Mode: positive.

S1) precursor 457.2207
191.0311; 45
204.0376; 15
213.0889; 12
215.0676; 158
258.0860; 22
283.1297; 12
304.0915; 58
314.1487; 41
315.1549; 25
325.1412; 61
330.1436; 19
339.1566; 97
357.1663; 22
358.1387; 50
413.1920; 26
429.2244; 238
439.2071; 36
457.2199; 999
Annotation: Mass differences fit CO to 429.2244. Tentative formulas, best first: C19H38O10P+ 0.65; C24H34NaO7+ 0.25. If right, neutral C19H37O10P, [M+H]+. If C19H38O10P+: main product ions: 439.2071 C19H36O9P+, 429.2244 C18H38O9P+, 413.1920 C17H34O9P+, 357.1663 C14H30O8P+, 339.1566 C14H28O7P+, 325.1412 C13H26O7P+, 315.1549 C12H28O7P+, 283.1297 C11H24O6P+, 215.0676 C6H16O6P+, 213.0889 C7H18O5P+, 191.0311 C3H12O7P+. Retention 132 s.

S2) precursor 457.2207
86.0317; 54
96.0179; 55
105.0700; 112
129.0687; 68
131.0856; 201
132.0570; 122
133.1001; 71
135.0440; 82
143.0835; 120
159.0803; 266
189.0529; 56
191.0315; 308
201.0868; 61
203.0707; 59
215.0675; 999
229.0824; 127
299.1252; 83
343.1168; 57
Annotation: Small ions: 133.1001 C10H13+, 131.0856 C10H11+, 129.0687 C10H9+, 105.0700 C8H9+. Retention 133 s.

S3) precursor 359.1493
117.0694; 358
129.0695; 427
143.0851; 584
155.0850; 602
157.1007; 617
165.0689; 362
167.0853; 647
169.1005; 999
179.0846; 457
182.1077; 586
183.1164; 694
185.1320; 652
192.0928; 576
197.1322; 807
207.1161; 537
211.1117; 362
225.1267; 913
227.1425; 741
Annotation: C20H23O6+; most likely C20H22O6 as [M+H]+. No structure assigned. Retention 134 s.
Possible structures for C20H22O6 [M+H]+ (probability): C=C1CC23CC1CCC2C12OC(=O)C(C)(C4OC4C1=O)C2C3C(=O)OC: 0.24; COC(=O)C(C)C1OC(=O)C=C2C1=CC1OC(=O)C3(C)C=CCC2(C)C13 (in silico): 0.04; C=Cc1oc(=O)cc2c1CC1OC(=O)C3(C)CCC(OC(C)=O)C2(C)C13 (in silico): 0.03; something else: 0.69
Peak formulas, by exact mass: 117.0694 = C9H9+; 129.0695 = C10H9+; 143.0851 = C11H11+; 155.0850 = C12H11+; 157.1007 = C12H13+; 165.0689 = C13H9+; 167.0853 = C13H11+; 169.1005 = C13H13+; 179.0846 = C14H11+; 182.1077 = C14H14+•; 183.1164 = C14H15+; 185.1320 = C14H17+; 192.0928 = C15H12+•; 197.1322 = C15H17+; 207.1161 = C16H15+; 211.1117 = C15H15O+; 225.1267 = C16H17O+; 227.1425 = C16H19O+

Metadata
Source: Thapsia garganica
Preparation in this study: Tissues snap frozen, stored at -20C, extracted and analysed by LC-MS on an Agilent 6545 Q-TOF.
Study: Thapsia Chemical Defense
MassIVE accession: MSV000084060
